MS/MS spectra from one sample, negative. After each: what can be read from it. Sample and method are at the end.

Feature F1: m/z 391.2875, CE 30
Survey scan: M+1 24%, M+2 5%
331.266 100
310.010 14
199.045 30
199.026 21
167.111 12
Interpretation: Ion formula probably C21H43O4S-. This scan alone may not settle the call. (p = 0.70). Observed at 699 s.
Fragment ions: 331.266 C19H39O2S- (C2H4O2 lost)

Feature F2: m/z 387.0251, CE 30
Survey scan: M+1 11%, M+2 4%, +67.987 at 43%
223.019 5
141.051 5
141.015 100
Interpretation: Reads as salt cluster ion (C10H15O10Na4-). (p = 0.79). Observed at 699 s.

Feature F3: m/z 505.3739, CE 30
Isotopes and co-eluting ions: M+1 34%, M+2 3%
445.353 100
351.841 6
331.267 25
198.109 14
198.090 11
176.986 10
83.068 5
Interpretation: Ion formula probably C27H53O8-. This scan alone may not settle the call. (p = 0.83). Observed at 699 s.
Fragment ions: 198.090 C10H14O4-•; 445.353 C25H49O6- (C2H4O2 lost)

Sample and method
Organism or sample type: Homo sapiens
Acquired on: Thermo Q Exactive Plus Orbitrap
Study design: Jejunal lumen fluid was sampled from one human subject at about 30 minute intervals over 8 hours. Metabolite profiles across time give insight into gastrointestinal function, with diet and acetaminophen intake recorded.
Method: CSH, negative mode
Time: time point 9
Material: jejunum lumen supernatant
Run details: factor: Time point 9
Project: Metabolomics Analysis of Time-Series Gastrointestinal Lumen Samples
